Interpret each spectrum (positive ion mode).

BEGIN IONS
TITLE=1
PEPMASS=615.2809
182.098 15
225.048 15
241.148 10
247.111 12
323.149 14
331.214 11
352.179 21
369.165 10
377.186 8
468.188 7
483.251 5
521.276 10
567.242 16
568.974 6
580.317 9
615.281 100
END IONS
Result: C26H43N6O9S+; most likely C26H42N6O9S as [M+H]+. No structure assigned. Class: Polypeptides. This scan alone may not settle the call. Elutes at 2.0 min.
Peak formulas, by exact mass: 182.098: C10H16NS+ | 615.281: C26H43N6O9S+ (precursor)
Structure candidates for C26H42N6O9S [M+H]+, most likely first: CSCCC(NC(=O)C1CCCN1C(=O)C(CCC(=O)O)NC(=O)C(CCCCN)NC(=O)C1CCC(=O)N1)C(=O)O (in silico) (0.16) | something else (0.84)

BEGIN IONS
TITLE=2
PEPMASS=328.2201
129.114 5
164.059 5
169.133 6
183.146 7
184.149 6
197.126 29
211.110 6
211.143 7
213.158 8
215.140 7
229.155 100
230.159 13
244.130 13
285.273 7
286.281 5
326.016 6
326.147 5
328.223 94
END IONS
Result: C16H30N3O4+; most likely C16H29N3O4 as [M+H]+. No structure assigned. Class: Carboxylic acids and derivatives. Elutes at 2.4 min.
Peak formulas, by exact mass: 169.133: C9H17N2O+ | 197.126: C10H17N2O2+ | 211.143: C11H19N2O2+ | 213.158: C11H21N2O2+ | 229.155: C11H21N2O3+ (C5H9NO lost) | 244.130: C10H18N3O4+ (C6H12 lost) | 328.223: C16H30N3O4+ (precursor)
Structure candidates for C16H29N3O4 [M+H]+, most likely first: CCC(C)C(NC(=O)C1CCCN1C(=O)C(N)C(C)C)C(=O)O (0.30) | Diprotin B, CC(C)CC(NC(=O)C1CCCN1C(=O)C(N)C(C)C)C(=O)O (0.27) | something else (0.43)

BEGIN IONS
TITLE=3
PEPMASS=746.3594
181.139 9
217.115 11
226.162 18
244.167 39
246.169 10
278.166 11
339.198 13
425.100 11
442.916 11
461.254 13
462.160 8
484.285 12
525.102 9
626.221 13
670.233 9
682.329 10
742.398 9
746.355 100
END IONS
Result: Tentative composition C35H52N7O9S+. This scan alone may not settle the call. Elutes at 2.5 min.
Structure candidates for C35H51N7O9S [M+H]+, most likely first: CS(=O)CCC(NC(=O)C1CCC(=O)N1)C(=O)N1CCCC1C(=O)NC(Cc1ccccc1)C(=O)N1CCCC1C(=O)NC(CCCCN)C(=O)O (in silico) (0.12) | something else (0.88)

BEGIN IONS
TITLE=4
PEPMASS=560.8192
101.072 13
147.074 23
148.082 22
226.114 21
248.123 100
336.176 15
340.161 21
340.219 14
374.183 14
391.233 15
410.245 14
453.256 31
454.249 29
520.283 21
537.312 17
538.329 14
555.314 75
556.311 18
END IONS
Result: Small ions: 147.074 C5H11N2O3+, 101.072 C4H9N2O+. Elutes at 3.0 min.

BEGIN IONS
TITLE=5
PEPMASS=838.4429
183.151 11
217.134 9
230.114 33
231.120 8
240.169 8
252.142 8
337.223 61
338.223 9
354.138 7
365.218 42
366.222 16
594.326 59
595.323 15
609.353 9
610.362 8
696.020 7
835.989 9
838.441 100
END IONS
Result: C41H60N9O10+; most likely C41H59N9O10 as [M+H]+. No structure assigned. This scan alone may not settle the call. Elutes at 3.0 min.
Peak formulas, by exact mass: 183.151: C10H19N2O+ | 217.134: C13H17N2O+ | 838.441: C41H60N9O10+ (precursor)
Structure candidates for C41H59N9O10 [M+H]+, most likely first: CCC(C)C(NC(=O)C1CCCN1C(=O)CNC(=O)C1CCCN1C(=O)C(Cc1ccccc1)NC(=O)C1CCCN1)C(=O)N1CCCC1C(=O)NC(CC(N)=O)C(=O)O (0.35) | CC(C)CC(NC(=O)C1CCCN1C(=O)CNC(=O)C1CCCN1C(=O)C(Cc1ccccc1)NC(=O)C1CCCN1)C(=O)N1CCCC1C(=O)NC(CC(N)=O)C(=O)O (in silico) (0.03) | something else (0.62)

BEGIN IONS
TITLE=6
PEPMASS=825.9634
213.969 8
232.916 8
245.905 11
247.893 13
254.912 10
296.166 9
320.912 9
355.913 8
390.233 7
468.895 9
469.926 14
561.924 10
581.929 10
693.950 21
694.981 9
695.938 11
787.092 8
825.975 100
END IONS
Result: Unknown. Elutes at 3.1 min.

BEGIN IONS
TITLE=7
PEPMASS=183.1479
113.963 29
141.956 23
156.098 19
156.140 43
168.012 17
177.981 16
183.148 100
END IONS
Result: Ion formula C10H19N2O+; adduct and structure open. This scan alone may not settle the call. Elutes at 3.2 min.

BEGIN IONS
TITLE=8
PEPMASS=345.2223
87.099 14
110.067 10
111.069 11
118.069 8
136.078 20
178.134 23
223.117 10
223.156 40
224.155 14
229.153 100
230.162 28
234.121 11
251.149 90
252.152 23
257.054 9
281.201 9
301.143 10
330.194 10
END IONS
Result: Unassigned. Elutes at 3.3 min.

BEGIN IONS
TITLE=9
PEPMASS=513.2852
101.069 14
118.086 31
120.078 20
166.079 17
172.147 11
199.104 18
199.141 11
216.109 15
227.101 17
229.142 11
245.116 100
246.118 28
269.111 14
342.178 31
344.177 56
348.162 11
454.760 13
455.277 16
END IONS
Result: Small ions: 118.086 C5H12NO2+, 101.069 C4H9N2O+. Elutes at 3.4 min.

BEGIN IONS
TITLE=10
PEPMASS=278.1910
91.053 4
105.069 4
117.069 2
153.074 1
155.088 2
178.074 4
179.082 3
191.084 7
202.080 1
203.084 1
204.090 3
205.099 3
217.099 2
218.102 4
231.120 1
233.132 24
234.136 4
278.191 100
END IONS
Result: Tentative composition C20H24N+. This scan alone may not settle the call. Elutes at 4.1 min.
Peak formulas, by exact mass: 91.053: C7H7+ | 105.069: C8H9+ | 117.069: C9H9+ | 191.084: C15H11+ (C5H13N lost) | 205.099: C16H13+ (C4H11N lost) | 233.132: C18H17+ (C2H7N lost) | 278.191: C20H24N+ (precursor)

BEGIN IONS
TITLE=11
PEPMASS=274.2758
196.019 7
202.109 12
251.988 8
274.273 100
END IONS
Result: Tentative composition C16H36NO2+. This scan alone may not settle the call. Elutes at 4.7 min.

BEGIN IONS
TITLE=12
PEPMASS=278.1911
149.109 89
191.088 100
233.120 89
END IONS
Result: Ion formula C20H24N+; adduct and structure open. This scan alone may not settle the call. Elutes at 4.8 min.

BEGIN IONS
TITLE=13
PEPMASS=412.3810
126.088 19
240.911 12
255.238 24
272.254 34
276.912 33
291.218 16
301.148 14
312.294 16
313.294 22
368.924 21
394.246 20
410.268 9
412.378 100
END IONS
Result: Ion formula C25H50NO3+; adduct and structure open. This scan alone may not settle the call. Much of the strong signal is not assigned to this ion. Elutes at 6.1 min.

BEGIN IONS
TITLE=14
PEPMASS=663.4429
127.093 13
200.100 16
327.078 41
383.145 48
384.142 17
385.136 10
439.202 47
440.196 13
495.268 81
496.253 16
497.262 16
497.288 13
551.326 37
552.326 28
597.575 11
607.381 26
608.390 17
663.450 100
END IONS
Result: Mass differences fit C4H8 to 607.381. Elutes at 9.2 min.

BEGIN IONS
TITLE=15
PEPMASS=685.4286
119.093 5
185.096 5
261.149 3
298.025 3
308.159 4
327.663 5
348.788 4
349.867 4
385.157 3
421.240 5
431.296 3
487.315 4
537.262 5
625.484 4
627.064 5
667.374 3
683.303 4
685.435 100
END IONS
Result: Ion formula C42H63NaO4P+; adduct and structure open. This ion alone may not settle the call. Elutes at 9.2 min.

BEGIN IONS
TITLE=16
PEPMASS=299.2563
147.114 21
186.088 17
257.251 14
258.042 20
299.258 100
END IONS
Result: Ion formula C18H35O3+; adduct and structure open. This scan alone may not settle the call. Elutes at 9.3 min.

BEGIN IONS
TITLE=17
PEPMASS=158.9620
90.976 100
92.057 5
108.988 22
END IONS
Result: Reads as inorganic or metal-containing ion. This scan alone may not settle the call. Elutes at 9.9 min.

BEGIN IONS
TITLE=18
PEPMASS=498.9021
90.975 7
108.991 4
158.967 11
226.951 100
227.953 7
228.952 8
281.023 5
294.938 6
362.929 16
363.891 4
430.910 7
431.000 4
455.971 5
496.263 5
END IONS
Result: Reads as inorganic or metal-containing ion. Elutes at 9.9 min.

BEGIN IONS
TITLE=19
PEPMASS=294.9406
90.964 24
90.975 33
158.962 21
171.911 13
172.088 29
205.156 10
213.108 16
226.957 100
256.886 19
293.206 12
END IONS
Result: Probably not a sample metabolite as such: salt cluster ion, C4H4O8Na5+. This scan alone may not settle the call. Elutes at 9.9 min.

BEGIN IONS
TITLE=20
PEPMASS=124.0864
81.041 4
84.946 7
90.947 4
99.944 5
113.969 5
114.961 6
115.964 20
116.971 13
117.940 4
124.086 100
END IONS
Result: Tentative composition C6H10N3+. Possibly formed in the source. Elutes at 10.0 min.

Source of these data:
Sample origin: Staphylococcus aureus
Acquired on: maXis
Run details: extract: ethyl acetate/methanol 50/50, SPE Oasis HLB; clinical group: atopic dermatitis; material: bacterial isolate extract
Study: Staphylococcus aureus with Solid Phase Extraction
Tags: metabolomics, LC-MS
